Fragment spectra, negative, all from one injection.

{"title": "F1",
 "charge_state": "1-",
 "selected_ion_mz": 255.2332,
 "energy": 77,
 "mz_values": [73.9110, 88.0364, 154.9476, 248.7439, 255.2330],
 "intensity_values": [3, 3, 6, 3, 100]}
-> Composition C16H31O2-; not identified further. Possibly formed in the source. Retention 555 s.

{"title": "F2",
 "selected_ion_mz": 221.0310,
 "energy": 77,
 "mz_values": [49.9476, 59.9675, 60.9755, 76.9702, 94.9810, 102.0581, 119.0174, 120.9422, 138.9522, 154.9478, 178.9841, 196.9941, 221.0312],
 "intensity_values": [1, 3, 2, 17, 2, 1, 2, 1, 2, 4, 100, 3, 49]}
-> Likely inorganic or metal-containing ion. (p = 0.80). Retention 557 s.

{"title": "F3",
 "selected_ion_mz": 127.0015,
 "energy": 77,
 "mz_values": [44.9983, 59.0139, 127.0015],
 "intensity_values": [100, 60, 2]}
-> Reads as salt cluster ion (C3H4O4Na-). (p = 0.97). Retention 558 s.

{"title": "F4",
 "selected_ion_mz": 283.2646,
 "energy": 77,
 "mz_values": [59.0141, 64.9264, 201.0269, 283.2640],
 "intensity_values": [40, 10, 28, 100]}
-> Ion C18H35O2-, likely [M-H]- of C18H36O2; structure open. (p = 0.77). Retention 560 s.
Peak assignments: 59.0141 = C2H3O2-; 283.2640 = C18H35O2- precursor
Possible structures for C18H36O2 [M-H]- (probability): Palmityl acetate, CCCCCCCCCCCCCCCCOC(C)=O: 35%; not listed: 65%

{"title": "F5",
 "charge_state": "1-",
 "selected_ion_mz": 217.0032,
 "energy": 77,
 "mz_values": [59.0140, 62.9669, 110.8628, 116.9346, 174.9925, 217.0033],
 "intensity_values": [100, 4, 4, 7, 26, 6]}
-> Mass differences fit C2H2O to 174.9925. Candidate ion formulas, none certain: C4H11O6P2-, score 0.30. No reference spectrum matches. Retention 559 s.

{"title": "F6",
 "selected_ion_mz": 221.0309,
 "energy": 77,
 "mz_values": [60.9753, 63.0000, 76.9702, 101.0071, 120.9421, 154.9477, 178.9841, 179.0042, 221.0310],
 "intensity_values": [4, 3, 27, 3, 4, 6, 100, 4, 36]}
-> Likely inorganic or metal-containing ion. (p = 0.80). Retention 560 s.

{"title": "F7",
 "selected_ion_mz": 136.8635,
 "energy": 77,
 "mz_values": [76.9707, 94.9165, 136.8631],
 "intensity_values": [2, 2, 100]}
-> Likely inorganic or metal-containing ion. A better scan would help confirm this. (p = 0.78). Retention 561 s.

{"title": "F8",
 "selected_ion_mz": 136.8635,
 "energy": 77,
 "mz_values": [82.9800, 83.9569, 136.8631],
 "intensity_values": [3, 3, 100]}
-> Likely inorganic or metal-containing ion. A better scan would help confirm this. (p = 0.78). Retention 557 s.

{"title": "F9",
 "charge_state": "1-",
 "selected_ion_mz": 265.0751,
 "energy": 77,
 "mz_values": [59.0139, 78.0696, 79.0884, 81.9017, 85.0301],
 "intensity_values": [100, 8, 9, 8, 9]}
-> Tentative composition C10H17O6S-. (p = 0.79). Retention 555 s.
Peak assignments: 59.0139 = C2H3O2-; 85.0301 = C4H5O2- (C6H12O4S lost)

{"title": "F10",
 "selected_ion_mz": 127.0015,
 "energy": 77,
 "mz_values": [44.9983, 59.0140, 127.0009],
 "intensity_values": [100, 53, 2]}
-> Reads as salt cluster ion (C3H4O4Na-). (p = 0.97). Retention 561 s.

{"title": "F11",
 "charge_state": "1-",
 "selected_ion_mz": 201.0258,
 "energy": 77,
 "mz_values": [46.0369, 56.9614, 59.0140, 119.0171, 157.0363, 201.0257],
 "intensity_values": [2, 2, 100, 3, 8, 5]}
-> Candidate ion formulas, none certain: C5H5N4O5-, score 0.19. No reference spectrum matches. Retention 556 s.

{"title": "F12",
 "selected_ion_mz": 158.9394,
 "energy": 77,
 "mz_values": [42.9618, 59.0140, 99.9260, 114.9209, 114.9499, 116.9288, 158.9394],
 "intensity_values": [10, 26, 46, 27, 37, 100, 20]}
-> Likely inorganic or metal-containing ion. (p = 0.80). Retention 560 s.

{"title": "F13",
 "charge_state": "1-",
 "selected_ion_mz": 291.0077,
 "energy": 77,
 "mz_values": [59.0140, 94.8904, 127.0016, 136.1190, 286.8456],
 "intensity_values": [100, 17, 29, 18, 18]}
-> Composition C7H14Cl2N2O4P-; not identified further. Retention 558 s.

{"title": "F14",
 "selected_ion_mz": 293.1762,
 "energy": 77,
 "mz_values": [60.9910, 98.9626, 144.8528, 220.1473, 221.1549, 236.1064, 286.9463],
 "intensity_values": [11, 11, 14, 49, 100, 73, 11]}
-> Candidate ion formulas, none certain: C17H25O4-, score 0.80. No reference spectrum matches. Retention 559 s.

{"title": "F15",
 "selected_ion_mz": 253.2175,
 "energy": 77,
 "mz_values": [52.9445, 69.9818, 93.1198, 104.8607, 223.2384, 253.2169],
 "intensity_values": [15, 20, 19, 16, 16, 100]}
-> Tentative composition C16H29O2-. Possibly formed in the source. Retention 555 s.

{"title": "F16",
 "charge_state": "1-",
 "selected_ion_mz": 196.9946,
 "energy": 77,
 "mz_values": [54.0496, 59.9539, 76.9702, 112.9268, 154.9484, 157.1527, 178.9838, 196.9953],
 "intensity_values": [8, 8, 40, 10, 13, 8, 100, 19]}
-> Likely inorganic or metal-containing ion. A better scan would help confirm this. (p = 0.78). Retention 558 s.

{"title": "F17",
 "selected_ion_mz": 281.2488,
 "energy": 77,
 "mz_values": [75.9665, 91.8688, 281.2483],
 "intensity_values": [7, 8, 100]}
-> Composition C18H33O2-; not identified further. A better scan would help confirm this. Retention 560 s.

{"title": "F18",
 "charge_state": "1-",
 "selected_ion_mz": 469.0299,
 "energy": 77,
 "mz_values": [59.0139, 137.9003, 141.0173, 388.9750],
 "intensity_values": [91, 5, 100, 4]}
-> Reads as salt cluster ion (C12H18O12Na5-). A better scan would help confirm this. (p = 0.71). Retention 557 s.

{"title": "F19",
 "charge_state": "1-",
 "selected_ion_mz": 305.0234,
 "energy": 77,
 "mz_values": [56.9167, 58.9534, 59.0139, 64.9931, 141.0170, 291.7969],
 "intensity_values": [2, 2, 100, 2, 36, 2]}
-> Reads as salt cluster ion (C8H12O8Na3-). A better scan would help confirm this. (p = 0.95). Retention 561 s.

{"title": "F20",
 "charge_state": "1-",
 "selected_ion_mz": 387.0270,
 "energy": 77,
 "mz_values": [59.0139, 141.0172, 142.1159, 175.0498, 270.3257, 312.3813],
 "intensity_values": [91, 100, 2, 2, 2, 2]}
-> Reads as salt cluster ion (C10H15O10Na4-). (p = 0.82). Retention 556 s.

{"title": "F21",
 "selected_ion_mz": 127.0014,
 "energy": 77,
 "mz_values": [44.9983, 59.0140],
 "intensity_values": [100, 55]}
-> Reads as salt cluster ion (C3H4O4Na-). (p = 0.97). Retention 555 s.

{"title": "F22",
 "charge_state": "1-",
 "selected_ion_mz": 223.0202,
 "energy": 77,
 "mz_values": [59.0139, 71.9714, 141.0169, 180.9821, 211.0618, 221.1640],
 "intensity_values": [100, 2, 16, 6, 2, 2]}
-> Reads as salt cluster ion (C6H9O6Na2-). (p = 0.97). Retention 558 s.

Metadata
Source: Escherichia coli
Mass spectrometer: Thermo Orbitrap Exploris 240
Strain: clinical isolate
Time: 4 h
Dose: 4x MIC
Material: bacterial cell pellet
Data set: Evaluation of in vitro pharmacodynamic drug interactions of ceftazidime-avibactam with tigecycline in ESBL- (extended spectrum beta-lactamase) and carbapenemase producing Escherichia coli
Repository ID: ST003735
